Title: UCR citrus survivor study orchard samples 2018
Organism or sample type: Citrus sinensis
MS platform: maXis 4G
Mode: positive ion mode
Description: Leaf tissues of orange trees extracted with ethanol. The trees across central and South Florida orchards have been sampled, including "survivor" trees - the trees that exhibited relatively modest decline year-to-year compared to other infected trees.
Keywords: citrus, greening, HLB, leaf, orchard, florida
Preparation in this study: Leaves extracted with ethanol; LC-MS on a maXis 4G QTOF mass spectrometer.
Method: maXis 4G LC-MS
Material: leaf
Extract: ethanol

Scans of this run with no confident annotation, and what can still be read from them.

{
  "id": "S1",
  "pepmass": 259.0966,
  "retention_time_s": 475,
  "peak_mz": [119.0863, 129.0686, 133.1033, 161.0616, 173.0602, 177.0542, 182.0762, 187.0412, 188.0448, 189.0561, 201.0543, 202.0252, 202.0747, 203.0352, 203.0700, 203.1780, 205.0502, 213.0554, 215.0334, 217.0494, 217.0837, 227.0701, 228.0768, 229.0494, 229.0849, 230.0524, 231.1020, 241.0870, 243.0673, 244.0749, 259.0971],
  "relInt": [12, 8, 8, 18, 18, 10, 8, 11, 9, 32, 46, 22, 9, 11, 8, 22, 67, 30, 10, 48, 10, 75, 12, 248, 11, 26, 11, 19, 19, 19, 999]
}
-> Ion C15H15O4+, likely [M+H]+ of C15H14O4; structure open. Class: Coumarins and derivatives. Confidence 0.90.
Peak assignments: m/z 259.0971 C15H15O4+ (precursor) | m/z 231.1020 C14H15O3+ | m/z 229.0849 C14H13O3+ | m/z 229.0494 C13H9O4+ | m/z 227.0701 C14H11O3+ | m/z 217.0494 C12H9O4+ | m/z 205.0502 C11H9O4+ | m/z 201.0543 C12H9O3+ | m/z 173.0602 C11H9O2+ | m/z 119.0863 C9H11+
Possible structures for C15H14O4 [M+H]+ (probability): Xanthoxyletin, COc1c2c(cc3oc(=O)ccc13)OC(C)(C)C=C2, p=24% | 5-Methoxyseselin, COc1cc2c(c3oc(=O)ccc13)C=CC(C)(C)O2, p=7% | something else, p=69%

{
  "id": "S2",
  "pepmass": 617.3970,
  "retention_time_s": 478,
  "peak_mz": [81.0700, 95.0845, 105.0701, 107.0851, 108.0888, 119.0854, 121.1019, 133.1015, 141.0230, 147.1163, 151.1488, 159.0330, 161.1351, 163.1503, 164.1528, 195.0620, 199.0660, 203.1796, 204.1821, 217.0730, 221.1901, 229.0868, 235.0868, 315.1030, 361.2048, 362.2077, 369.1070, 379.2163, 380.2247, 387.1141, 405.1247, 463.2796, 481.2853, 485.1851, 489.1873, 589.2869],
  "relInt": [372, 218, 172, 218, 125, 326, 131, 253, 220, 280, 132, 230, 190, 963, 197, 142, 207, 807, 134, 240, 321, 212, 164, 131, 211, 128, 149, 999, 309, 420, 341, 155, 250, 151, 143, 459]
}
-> Small ions: 147.1163 C11H15+, 133.1015 C10H13+, 119.0854 C9H11+, 107.0851 C8H11+, 105.0701 C8H9+, 81.0700 C6H9+. Formula: undetermined. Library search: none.

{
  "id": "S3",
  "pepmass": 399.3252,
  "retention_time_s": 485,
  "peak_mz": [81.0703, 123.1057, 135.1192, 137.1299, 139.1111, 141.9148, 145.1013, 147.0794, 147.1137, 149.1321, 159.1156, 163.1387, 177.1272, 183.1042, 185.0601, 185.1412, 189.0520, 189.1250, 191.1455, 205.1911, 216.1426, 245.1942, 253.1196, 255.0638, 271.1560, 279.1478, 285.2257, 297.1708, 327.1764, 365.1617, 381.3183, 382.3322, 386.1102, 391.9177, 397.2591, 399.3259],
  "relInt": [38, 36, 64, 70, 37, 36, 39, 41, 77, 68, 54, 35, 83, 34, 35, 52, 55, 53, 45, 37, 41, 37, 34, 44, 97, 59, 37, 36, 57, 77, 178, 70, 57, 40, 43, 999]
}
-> Best ion formula, uncertain: C27H43O2+.
